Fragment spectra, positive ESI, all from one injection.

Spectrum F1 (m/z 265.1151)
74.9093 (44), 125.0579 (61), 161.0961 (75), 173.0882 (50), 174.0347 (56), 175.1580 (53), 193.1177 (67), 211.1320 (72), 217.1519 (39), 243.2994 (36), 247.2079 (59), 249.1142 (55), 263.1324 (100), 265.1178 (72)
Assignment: Best ion formula, uncertain: C11H18N2NaO4+. This ion alone may not settle the call. Some main peaks are unassigned, so the spectrum may be mixed. RT 2.5 min.

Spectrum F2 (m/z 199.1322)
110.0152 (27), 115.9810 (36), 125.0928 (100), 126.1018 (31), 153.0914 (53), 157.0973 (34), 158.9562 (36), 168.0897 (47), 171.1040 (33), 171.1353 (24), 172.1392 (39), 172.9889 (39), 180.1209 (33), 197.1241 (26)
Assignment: Best ion formula, uncertain: C11H19O3+. This scan alone may not settle the call. Some main peaks are unassigned, so the spectrum may be mixed. RT 4.4 min.

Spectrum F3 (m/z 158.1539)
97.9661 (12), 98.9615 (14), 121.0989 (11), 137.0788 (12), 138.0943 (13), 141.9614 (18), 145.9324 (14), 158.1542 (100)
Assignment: Best ion formula, uncertain: C9H20NO+. RT 4.5 min.

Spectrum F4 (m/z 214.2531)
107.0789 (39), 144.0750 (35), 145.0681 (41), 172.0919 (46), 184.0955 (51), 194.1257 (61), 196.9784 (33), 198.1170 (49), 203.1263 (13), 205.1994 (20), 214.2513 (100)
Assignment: Best ion formula, uncertain: C14H32N+. Some main peaks are unassigned, so the spectrum may be mixed. RT 5.0 min.

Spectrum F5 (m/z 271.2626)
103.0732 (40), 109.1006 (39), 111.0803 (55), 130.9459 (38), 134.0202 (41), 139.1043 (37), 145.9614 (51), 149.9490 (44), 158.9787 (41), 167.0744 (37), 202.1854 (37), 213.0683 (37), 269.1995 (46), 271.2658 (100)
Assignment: Best ion formula, uncertain: C17H35O2+. Some main peaks are unassigned, so the spectrum may be mixed. RT 8.1 min.

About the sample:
Species: Homo sapiens
Instrument: maXis
Sample: material: skin swab; method: electrospray ionization (positive), C18 reverse phase, maXis Impact; extract: ethanol-water (1:1); clinical group: healthy
Title: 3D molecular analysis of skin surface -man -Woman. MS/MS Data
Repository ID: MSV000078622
